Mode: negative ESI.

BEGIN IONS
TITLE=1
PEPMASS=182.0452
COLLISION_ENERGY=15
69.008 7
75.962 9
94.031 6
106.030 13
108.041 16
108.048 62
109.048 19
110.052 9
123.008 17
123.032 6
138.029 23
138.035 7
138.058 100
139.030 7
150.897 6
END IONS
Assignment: Likely formula C8H9NO4 ([M-H]-, ion C8H8NO4-). tR 1.7 min.

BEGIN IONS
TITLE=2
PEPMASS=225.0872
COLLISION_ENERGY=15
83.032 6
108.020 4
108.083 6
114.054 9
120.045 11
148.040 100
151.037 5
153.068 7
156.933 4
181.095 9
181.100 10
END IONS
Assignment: Formula candidates: C10H13N2O4- (61% of fragment height). The first would be C10H14N2O4 as [M-H]-. Assuming C10H13N2O4-: fragment formulas: 153.068 C7H9N2O2-, 148.040 C8H6NO2-, 120.045 C7H6NO-, 114.054 C5H8NO2-. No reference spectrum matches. tR 1.8 min.

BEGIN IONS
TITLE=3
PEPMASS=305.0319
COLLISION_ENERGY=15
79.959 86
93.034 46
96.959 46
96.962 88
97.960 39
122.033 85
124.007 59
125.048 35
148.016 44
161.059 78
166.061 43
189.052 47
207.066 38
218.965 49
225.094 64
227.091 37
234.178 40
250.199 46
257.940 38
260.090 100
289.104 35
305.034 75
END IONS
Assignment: Composition C11H13O8S-; not identified further. This scan alone may not settle the call. Much of the strong signal is not assigned to this ion. tR 2.3 min.

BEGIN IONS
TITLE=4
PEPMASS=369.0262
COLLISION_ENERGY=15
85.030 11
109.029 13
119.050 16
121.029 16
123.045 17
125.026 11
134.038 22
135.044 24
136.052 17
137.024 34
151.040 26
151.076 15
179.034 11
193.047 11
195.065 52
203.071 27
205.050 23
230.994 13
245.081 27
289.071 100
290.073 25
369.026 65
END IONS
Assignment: Neutral losses: SO3 to 289.071. Formula candidates: C15H13O9S- (88% of fragment height). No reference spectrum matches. The spectrum may be mixed. tR 2.4 min.

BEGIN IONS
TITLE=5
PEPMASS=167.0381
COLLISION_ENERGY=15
63.030 9
95.949 13
96.952 20
96.960 100 HO4S-
97.026 7
97.123 11
98.956 15
118.031 7
123.005 7
123.044 13
125.097 10
127.074 7
144.046 10
151.034 16
167.039 7 precursor
END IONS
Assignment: Best ion formula, uncertain: C5H11O4S-. tR 2.5 min.

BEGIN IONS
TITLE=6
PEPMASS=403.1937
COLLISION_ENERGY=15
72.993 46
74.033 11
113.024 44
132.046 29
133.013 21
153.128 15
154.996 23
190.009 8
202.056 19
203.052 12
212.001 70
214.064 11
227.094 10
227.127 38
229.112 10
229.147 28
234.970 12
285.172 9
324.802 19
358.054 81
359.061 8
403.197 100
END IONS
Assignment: Formula: undetermined. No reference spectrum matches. tR 2.7 min.

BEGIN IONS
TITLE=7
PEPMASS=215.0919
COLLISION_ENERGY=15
80.026 6
93.034 16 C6H5O-
109.066 6 C7H9O-
124.014 12
124.019 6
139.037 34
139.041 53 C7H7O3-
155.107 44
157.087 100 C8H13O3-
158.087 7
158.091 7
159.045 4
174.056 11
188.053 8
200.047 9
215.091 7 precursor
END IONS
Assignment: Best ion formula, uncertain: C10H15O5-. tR 2.8 min.

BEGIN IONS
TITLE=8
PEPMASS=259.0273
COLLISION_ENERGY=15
137.026 5
164.048 100
165.051 11
179.073 5 C10H11O3-
END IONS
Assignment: Likely formula C10H12O6S ([M-H]-, ion C10H11O6S-). This scan alone may not settle the call. tR 3.4 min.

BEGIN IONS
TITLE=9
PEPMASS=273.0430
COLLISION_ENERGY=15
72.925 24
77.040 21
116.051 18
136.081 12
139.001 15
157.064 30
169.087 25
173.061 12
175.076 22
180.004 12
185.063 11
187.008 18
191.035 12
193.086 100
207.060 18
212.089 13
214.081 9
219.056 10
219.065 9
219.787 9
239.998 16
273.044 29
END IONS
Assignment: Neutral losses: SO3 to 193.086. Formula candidates: C11H13O6S- (45% of fragment height). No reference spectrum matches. tR 3.7 min.

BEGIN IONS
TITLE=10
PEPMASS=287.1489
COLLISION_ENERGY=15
69.015 6
72.003 7
85.028 13
125.097 16 C8H13O-
140.089 7
149.907 10
153.094 6
157.928 10
163.112 6 C11H15O-
165.095 11
171.101 6 C9H15O3-
178.032 8
201.113 100 C10H17O4-
203.096 6
211.039 6
213.050 6
225.114 6 C12H17O4-
225.149 58 C13H21O3-
228.168 6
243.099 9
243.159 38 C13H23O4-
244.171 6
END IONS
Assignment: Best ion formula, uncertain: C14H23O6-. tR 4.3 min.

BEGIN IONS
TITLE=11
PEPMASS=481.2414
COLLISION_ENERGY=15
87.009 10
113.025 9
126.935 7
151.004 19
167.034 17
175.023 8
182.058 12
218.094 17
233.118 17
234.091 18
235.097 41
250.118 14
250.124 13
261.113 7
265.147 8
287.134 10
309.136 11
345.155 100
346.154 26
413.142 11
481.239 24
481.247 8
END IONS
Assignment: Formula candidates: C20H37N2O11- (85% of fragment height). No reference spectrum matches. tR 4.4 min.

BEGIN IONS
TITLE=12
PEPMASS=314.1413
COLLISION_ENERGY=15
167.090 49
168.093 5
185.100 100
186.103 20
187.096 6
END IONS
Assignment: Neutral losses: C5H7NO3 to 185.100. Formula candidates: C15H24NO4S- (77% of fragment height). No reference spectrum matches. tR 4.4 min.

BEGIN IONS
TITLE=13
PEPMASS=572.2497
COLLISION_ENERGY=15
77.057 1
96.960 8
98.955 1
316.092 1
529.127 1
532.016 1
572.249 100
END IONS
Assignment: Formula candidates: C27H44NO8P2- (66% of fragment height). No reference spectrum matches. tR 4.4 min.

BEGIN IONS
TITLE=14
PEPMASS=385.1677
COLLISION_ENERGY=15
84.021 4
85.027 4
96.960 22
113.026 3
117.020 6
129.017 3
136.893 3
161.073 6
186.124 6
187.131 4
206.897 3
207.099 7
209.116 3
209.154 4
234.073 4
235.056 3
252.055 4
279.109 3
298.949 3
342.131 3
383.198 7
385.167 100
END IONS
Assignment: Best ion formula, uncertain: C19H27O8-. The selected precursor is its M+2 isotope peak. The spectrum may be mixed. tR 4.9 min.

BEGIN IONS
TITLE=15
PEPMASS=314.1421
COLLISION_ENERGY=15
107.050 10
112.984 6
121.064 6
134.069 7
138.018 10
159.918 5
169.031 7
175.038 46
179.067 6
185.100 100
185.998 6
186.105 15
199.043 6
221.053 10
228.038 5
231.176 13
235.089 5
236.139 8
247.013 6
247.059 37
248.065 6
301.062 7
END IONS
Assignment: Best ion formula, uncertain: C15H24NO4S-. This scan alone may not settle the call. tR 5.2 min.

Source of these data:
Instrument: Waters SYNAPT G2-S
